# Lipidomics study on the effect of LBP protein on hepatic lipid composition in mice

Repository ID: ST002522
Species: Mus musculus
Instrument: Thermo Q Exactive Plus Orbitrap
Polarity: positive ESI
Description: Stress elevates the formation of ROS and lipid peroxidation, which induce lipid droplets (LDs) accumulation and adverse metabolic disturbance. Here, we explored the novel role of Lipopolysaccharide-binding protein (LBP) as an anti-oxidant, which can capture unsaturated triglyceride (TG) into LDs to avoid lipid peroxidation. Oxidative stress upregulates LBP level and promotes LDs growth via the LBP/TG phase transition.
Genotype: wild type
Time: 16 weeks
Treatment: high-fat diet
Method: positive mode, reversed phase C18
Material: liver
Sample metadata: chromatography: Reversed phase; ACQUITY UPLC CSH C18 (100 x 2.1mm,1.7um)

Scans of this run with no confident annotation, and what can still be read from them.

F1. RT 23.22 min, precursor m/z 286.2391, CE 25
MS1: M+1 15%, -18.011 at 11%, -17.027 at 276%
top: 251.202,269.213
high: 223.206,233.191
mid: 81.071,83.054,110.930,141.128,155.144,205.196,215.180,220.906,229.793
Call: C16H32NO3+; most likely C16H28O3 as [M+NH4]+. No structure assigned.
Peak formulas, by exact mass: 81.071 C6H9+; 141.128 C9H17O+; 155.144 C10H19O+; 215.180 C16H23+; 233.191 C16H25O+; 269.213 C16H29O3+

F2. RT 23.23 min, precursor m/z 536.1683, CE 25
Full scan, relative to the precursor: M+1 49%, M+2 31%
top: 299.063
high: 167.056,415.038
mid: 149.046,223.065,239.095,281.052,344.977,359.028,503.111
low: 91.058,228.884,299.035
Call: Likely siloxane background ion.

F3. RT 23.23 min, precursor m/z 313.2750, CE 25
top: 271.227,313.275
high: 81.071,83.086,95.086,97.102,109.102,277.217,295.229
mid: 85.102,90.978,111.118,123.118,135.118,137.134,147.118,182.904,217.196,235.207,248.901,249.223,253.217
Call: Composition C19H37O3+; not identified further. May be an in-source fragment. The spectrum may be mixed.
Peak formulas, by exact mass: 81.071 C6H9+; 83.086 C6H11+; 85.102 C6H13+; 95.086 C7H11+; 97.102 C7H13+; 109.102 C8H13+; 111.118 C8H15+; 123.118 C9H15+; 135.118 C10H15+; 137.134 C10H17+; 147.118 C11H15+; 217.196 C16H25+; 235.207 C16H27O+; 249.223 C17H29O+; 313.275 C19H37O3+ precursor

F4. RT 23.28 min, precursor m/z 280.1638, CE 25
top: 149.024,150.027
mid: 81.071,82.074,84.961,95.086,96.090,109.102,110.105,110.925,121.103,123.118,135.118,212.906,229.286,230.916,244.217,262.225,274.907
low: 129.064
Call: Composition C16H23O4+; not identified further. The selected precursor is its M+1 isotope peak. The spectrum may be mixed.

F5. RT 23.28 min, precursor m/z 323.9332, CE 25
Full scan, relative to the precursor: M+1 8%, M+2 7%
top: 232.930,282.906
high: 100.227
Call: Likely inorganic or metal-containing ion. A better scan would help confirm this.

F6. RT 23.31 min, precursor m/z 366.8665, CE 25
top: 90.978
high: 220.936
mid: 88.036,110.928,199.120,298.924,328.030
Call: Likely inorganic or metal-containing ion.

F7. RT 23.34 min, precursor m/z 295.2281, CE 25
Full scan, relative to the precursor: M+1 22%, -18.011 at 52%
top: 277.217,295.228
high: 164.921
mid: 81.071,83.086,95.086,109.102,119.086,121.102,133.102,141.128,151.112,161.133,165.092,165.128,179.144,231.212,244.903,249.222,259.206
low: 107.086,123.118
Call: Composition C18H31O3+; not identified further.

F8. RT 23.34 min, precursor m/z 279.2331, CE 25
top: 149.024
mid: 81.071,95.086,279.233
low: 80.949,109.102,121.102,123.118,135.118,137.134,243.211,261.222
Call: Composition C18H31O2+; not identified further. Much of the strong signal is not assigned to this ion. The spectrum may be mixed.
